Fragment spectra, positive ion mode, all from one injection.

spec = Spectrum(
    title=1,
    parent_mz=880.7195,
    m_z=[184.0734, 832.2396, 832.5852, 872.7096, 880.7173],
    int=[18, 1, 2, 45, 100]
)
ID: Tentative composition C52H99NO7P+. Retention 9.1 min.

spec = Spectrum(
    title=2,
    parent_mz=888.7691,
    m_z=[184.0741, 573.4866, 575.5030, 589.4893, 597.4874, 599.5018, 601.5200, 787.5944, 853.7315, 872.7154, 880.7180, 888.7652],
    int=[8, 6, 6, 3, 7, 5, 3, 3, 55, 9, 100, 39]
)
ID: Neutral losses: H2O + NH3 to 853.7315. Ion formula C55H102NO7+; adduct and structure open. Some main peaks are unassigned, so the spectrum may be mixed. Retention 9.1 min.

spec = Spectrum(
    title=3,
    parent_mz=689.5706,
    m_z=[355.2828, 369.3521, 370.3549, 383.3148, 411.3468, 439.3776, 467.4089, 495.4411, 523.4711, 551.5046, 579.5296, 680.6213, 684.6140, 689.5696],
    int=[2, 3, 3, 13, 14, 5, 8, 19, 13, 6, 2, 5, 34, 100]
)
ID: Tentative composition C41H78NaO6+. Retention 9.2 min.

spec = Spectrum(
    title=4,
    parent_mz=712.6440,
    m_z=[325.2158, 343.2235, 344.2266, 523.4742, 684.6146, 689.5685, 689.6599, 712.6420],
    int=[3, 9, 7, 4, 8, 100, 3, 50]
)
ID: Tentative composition C43H86NO6+. Retention 9.2 min.

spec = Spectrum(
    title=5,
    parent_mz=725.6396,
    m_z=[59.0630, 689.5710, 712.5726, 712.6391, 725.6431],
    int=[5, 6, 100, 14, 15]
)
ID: Tentative composition C43H85N2O6+. Another ion of the same compound would help confirm this. Some main peaks are unassigned, so the spectrum may be mixed. Retention 9.2 min.

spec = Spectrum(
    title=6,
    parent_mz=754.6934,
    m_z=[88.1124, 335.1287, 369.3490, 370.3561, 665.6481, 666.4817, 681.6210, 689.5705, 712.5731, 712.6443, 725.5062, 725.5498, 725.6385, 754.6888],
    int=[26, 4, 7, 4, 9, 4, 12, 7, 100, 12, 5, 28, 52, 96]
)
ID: Neutral losses: C3H6 to 712.6443. Tentative composition C46H92NO6+. Some main peaks are unassigned, so the spectrum may be mixed. Retention 9.2 min.

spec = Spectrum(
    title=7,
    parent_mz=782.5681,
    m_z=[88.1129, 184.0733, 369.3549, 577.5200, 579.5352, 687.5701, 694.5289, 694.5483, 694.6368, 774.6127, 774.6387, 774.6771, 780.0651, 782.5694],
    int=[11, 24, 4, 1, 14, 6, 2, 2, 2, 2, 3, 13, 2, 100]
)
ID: Tentative composition C42H82NNaO8P+. Class: Glycerophospholipids. Another ion of the same compound would help confirm this. Retention 9.5 min.

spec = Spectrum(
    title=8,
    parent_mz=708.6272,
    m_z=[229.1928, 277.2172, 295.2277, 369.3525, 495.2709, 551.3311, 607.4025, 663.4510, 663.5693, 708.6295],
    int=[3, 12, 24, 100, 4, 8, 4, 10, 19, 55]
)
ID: Neutral losses: C2H7N to 663.5693. [M+NH4]+ of C47H78O3; a weak lead is CCCCCc1oc(CCCCCCCCC(=O)OC2CCC3(C)C(=CCC4C3CCC3(C)C(C(C)CCCC(C)C)CCC43)C2)c(C)c1C or something close to it. Class: Steroids and steroid derivatives. Retention 9.5 min.
Ranked candidates for C47H78O3 [M+NH4]+: 0.06 CCCCCc1oc(CCCCCCCCC(=O)OC2CCC3(C)C(=CCC4C3CCC3(C)C(C(C)CCCC(C)C)CCC43)C2)c(C)c1C | 0.06 CCCCCCc1cc(C)c(CCCCCCCCC(=O)OC2CCC3(C)C(=CCC4C3CCC3(C)C(C(C)CCCC(C)C)CCC43)C2)o1 | 0.04 CCCc1oc(CCCCCCCCCCC(=O)OC2CCC3(C)C(=CCC4C3CCC3(C)C(C(C)CCCC(C)C)CCC43)C2)c(C)c1C | 0.84 not listed

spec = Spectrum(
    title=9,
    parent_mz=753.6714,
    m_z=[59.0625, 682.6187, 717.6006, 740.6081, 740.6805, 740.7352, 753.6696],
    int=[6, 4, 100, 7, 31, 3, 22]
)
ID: Ion formula C45H89N2O6+; adduct and structure open. Another ion of the same compound would help confirm this. Some main peaks are unassigned, so the spectrum may be mixed. Retention 9.6 min.

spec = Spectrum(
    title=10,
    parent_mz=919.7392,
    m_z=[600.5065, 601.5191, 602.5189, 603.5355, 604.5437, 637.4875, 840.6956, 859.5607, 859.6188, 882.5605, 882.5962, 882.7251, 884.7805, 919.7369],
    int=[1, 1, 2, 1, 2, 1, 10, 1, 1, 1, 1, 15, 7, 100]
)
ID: Tentative composition C57H100NaO7+. Another ion of the same compound would help confirm this. Retention 9.6 min.

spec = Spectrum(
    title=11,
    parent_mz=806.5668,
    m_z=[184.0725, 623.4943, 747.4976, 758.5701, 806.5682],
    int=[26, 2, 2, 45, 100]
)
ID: Tentative composition C46H81NO8P+. Retention 9.6 min.

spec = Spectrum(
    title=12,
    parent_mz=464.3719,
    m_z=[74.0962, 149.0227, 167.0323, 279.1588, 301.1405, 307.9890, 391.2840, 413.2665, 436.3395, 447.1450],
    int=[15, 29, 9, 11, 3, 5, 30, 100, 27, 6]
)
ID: Neutral losses: C2H4 to 436.3395. Fragments with one fitting formula: 74.0962 C4H12N+. No confident formula. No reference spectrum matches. Retention 9.7 min.

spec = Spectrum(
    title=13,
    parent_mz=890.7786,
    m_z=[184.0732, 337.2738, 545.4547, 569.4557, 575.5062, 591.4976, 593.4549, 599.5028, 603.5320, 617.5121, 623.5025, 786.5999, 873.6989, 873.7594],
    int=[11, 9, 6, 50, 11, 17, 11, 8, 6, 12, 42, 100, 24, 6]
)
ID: Tentative composition C55H104NO7+. Retention 9.7 min.

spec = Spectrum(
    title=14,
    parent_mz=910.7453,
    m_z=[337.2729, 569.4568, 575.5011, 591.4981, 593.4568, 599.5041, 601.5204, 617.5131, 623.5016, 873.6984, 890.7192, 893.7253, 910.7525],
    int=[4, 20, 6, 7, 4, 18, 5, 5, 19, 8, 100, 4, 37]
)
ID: Tentative composition C57H100NO7+. This scan alone may not settle the call. Retention 9.7 min.

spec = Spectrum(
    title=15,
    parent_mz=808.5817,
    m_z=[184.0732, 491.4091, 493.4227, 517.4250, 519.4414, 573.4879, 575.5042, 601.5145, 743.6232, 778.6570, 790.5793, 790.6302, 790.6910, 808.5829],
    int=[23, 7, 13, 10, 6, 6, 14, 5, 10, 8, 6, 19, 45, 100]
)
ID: Ion formula C44H84NNaO8P+; adduct and structure open. This scan alone may not settle the call. Retention 9.7 min.

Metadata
Organism or sample type: Mus musculus
Preparation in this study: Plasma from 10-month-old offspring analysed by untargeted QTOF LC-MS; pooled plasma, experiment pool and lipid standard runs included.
Treatment: maternal Western diet plus BPA
Time: 10 months
Material: plasma
Data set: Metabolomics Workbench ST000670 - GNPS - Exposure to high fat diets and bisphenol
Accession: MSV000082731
